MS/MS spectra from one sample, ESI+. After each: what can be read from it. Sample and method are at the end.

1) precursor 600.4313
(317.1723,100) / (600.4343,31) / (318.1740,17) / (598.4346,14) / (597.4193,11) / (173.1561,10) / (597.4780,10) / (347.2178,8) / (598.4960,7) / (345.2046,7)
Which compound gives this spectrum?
Tentative composition C35H60NaO6+. What was isolated is the M+1 isotope of that ion. RT = 8.3 min

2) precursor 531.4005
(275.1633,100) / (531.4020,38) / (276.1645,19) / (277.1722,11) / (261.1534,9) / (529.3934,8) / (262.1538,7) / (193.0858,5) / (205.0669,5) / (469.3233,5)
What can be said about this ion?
Tentative composition C33H55O5+. This scan alone may not settle the call. RT = 8.3 min

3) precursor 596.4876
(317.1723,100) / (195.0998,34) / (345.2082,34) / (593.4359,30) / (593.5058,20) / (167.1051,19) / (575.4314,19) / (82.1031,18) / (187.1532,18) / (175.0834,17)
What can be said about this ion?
Formula: undetermined. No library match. RT = 8.3 min

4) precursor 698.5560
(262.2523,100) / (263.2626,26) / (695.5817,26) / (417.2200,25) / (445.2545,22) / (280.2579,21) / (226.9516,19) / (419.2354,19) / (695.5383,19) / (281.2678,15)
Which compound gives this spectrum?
Probably HexCer 34:2;O2, C40H75NO8, as [M+H]+. RT = 8.4 min

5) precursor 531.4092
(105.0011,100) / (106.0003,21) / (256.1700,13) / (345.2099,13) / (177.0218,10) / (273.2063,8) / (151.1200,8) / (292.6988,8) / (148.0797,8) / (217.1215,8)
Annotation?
Ion C30H59O5S+, likely [M+H]+ of C30H58O5S; structure open. Likely class: Carboxylic acids and derivatives. RT = 8.7 min.
Possible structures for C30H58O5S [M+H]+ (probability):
Didodecyl 3,3'-sulphinylbispropionate, CCCCCCCCCCCCOC(=O)CC[S+]([O-])CCC(=O)OCCCCCCCCCCCC (0.29)
something else (0.71)

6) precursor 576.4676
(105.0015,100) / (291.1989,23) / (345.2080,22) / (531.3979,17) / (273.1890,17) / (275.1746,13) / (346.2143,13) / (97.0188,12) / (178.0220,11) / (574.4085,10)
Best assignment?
Tentative composition C32H66NO5S+. This spectrum alone may not be enough to confirm it. RT = 8.7 min

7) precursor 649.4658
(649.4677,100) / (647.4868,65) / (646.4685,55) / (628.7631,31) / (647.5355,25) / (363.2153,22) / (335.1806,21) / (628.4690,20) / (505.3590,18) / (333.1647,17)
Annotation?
Formula: undetermined. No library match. RT = 8.9 min

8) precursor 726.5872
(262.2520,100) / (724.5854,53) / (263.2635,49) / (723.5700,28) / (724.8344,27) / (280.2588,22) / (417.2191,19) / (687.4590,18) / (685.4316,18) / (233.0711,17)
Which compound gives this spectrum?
Tentative composition C42H80NO8+. This scan alone may not settle the call. Some main peaks are unassigned, so the spectrum may be mixed. RT = 9.0 min

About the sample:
Organism listed for the study: Homo sapiens
Acquired on: maXis
Preparation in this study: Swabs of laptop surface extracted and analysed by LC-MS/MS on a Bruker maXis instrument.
Study design: Swab samples were collected from a laptop surface and analysed by LC-MS/MS to profile surface chemistry.
Sample metadata: setting: laptop surface; reinjection: yes; material: laptop surface swab
Title: laptop v3
Tags: Laptop
